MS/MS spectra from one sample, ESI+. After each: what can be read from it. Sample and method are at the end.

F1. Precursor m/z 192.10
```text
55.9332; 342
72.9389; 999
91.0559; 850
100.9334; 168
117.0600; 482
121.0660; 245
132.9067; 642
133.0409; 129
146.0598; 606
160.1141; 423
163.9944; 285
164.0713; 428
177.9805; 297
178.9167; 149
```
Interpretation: Reads as inorganic or metal-containing ion. A better scan would help confirm this. Estimated probability 0.78. RT 3.6 min.

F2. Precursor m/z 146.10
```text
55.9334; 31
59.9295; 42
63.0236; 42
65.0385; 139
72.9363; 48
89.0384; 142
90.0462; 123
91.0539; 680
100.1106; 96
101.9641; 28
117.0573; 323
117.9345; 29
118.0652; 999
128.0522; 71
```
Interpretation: Reads as inorganic or metal-containing ion. A better scan would help confirm this. Estimated probability 0.78. RT 3.6 min.

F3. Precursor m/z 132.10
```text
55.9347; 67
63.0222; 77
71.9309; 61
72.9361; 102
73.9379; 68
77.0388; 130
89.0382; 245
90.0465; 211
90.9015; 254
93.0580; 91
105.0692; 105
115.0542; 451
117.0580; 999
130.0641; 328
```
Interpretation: Formula: undetermined. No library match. RT 3.6 min.

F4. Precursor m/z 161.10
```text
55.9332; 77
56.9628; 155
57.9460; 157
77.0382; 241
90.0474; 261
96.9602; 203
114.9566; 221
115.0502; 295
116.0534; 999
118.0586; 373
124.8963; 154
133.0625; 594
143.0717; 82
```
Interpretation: Reads as inorganic or metal-containing ion. A better scan would help confirm this. Estimated probability 0.78. RT 3.6 min.

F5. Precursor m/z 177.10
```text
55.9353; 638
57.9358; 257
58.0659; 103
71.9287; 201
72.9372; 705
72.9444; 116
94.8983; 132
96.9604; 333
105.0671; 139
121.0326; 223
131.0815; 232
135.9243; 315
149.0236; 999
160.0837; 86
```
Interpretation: By mass alone: 131.0815 C5H11N2O2+. Formula: undetermined. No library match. RT 3.7 min.

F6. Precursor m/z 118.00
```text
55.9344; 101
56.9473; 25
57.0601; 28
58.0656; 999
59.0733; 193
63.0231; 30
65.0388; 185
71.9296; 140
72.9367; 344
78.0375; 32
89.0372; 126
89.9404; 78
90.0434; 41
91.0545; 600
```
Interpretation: Reads as inorganic or metal-containing ion. A better scan would help confirm this. Estimated probability 0.78. RT 3.7 min.

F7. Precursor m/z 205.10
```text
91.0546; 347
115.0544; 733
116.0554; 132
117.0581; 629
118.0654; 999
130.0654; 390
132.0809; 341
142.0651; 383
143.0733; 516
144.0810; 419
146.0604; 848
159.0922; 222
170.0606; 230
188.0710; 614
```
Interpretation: By mass alone: 115.0544 C9H7+, 91.0546 C7H7+. Formula: undetermined. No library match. RT 3.7 min.

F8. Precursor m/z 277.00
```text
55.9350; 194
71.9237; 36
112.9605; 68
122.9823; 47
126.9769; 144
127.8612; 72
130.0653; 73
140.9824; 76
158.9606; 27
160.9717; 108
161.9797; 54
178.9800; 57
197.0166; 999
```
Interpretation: Reads as inorganic or metal-containing ion. A better scan would help confirm this. Estimated probability 0.78. RT 3.7 min.

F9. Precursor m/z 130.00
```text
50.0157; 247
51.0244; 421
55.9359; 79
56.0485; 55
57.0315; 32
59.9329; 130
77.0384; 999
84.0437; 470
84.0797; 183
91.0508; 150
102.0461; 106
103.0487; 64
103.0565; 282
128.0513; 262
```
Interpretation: Reads as inorganic or metal-containing ion. A better scan would help confirm this. Estimated probability 0.78. RT 3.7 min.

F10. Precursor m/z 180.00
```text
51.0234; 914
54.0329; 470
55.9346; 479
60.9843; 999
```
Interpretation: Reads as inorganic or metal-containing ion. A better scan would help confirm this. Estimated probability 0.78. RT 3.7 min.

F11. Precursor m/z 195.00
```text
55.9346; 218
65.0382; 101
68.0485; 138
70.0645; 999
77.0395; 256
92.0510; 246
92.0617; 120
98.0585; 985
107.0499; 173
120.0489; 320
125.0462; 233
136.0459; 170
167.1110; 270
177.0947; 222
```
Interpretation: Reads as inorganic or metal-containing ion. A better scan would help confirm this. Estimated probability 0.78. RT 3.7 min.

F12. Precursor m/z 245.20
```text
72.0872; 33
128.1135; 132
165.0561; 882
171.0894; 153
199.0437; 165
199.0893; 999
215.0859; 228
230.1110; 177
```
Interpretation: Reads as inorganic or metal-containing ion. A better scan would help confirm this. Estimated probability 0.78. RT 3.7 min.

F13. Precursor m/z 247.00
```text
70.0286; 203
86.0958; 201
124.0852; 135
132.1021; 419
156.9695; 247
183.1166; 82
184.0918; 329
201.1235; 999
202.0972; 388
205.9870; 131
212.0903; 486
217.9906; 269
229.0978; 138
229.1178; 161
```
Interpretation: Reads as inorganic or metal-containing ion. A better scan would help confirm this. Estimated probability 0.78. RT 3.7 min.

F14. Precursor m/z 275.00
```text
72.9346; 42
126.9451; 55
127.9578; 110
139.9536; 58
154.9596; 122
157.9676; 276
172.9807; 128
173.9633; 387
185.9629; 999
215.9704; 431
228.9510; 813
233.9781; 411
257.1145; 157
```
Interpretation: Reads as inorganic or metal-containing ion. A better scan would help confirm this. Estimated probability 0.78. RT 3.7 min.

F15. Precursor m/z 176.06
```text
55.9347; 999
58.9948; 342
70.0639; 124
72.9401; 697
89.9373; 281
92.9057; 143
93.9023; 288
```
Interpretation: Reads as inorganic or metal-containing ion. Estimated probability 0.80. RT 3.7 min.

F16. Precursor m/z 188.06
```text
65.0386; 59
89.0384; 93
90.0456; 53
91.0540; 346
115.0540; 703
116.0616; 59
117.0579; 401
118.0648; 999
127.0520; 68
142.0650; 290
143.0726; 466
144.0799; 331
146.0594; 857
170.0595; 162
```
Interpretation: Reads as inorganic or metal-containing ion. A better scan would help confirm this. Estimated probability 0.78. RT 3.7 min.

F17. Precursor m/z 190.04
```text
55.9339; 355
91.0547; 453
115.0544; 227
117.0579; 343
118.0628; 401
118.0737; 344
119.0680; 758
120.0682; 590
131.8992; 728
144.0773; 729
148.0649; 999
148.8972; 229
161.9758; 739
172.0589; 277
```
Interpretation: Reads as inorganic or metal-containing ion. A better scan would help confirm this. Estimated probability 0.78. RT 3.7 min.

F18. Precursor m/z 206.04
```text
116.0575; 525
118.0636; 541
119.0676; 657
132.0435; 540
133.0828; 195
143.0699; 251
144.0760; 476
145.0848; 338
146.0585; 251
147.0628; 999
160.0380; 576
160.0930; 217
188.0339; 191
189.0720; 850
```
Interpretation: Formula: undetermined. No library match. RT 3.7 min.

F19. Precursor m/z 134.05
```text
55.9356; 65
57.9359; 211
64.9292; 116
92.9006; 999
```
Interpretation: Reads as inorganic or metal-containing ion. Estimated probability 0.80. RT 3.7 min.

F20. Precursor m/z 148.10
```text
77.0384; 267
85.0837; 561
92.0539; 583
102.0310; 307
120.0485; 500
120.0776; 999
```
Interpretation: Reads as inorganic or metal-containing ion. A better scan would help confirm this. Estimated probability 0.75. RT 3.7 min.

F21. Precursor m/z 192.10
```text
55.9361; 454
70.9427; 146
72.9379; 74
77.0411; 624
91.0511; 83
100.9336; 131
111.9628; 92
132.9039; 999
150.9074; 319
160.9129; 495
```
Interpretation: Reads as inorganic or metal-containing ion. A better scan would help confirm this. Estimated probability 0.78. RT 3.7 min.

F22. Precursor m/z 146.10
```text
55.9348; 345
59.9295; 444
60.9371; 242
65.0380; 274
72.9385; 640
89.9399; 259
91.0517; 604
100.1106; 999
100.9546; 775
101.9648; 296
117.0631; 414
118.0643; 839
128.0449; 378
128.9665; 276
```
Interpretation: Reads as inorganic or metal-containing ion. A better scan would help confirm this. Estimated probability 0.78. RT 3.7 min.

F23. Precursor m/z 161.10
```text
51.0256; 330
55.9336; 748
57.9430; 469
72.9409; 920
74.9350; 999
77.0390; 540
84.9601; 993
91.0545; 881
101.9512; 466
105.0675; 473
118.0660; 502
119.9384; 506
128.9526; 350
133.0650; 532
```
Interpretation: Reads as inorganic or metal-containing ion. A better scan would help confirm this. Estimated probability 0.78. RT 3.7 min.

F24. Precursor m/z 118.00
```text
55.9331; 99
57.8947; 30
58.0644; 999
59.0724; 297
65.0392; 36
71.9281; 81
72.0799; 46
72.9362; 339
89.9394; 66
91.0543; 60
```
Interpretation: Reads as inorganic or metal-containing ion. A better scan would help confirm this. Estimated probability 0.78. RT 3.7 min.

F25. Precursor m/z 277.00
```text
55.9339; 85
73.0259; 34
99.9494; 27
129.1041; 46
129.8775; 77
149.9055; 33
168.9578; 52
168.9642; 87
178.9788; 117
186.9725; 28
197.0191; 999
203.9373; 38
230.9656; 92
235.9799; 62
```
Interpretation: Reads as inorganic or metal-containing ion. A better scan would help confirm this. Estimated probability 0.78. RT 3.7 min.

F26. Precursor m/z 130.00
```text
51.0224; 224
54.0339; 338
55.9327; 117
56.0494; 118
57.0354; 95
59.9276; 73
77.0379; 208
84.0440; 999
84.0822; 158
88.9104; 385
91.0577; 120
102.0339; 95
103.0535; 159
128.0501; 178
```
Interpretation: Reads as inorganic or metal-containing ion. A better scan would help confirm this. Estimated probability 0.78. RT 3.7 min.

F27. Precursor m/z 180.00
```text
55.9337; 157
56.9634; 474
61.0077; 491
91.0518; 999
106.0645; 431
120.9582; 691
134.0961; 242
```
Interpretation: Reads as inorganic or metal-containing ion. A better scan would help confirm this. Estimated probability 0.78. RT 3.7 min.

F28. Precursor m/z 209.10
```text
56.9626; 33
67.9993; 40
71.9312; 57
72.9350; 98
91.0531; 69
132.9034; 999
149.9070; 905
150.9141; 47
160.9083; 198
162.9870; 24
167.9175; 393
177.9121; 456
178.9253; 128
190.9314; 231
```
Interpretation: Reads as inorganic or metal-containing ion. Estimated probability 0.80. RT 3.7 min.

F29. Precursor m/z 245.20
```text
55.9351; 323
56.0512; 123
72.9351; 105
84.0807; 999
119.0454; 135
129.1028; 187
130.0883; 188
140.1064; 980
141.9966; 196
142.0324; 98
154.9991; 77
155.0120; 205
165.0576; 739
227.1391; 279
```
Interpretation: Reads as inorganic or metal-containing ion. A better scan would help confirm this. Estimated probability 0.78. RT 3.7 min.

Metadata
Organism: Mus musculus
Instrument: ABI Sciex 5600 TripleTOF
Study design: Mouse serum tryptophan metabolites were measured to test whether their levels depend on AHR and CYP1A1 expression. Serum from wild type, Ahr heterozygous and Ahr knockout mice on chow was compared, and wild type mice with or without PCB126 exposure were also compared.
Treatment: none (chow diet)
Genotype: wild type
Material: serum
Sample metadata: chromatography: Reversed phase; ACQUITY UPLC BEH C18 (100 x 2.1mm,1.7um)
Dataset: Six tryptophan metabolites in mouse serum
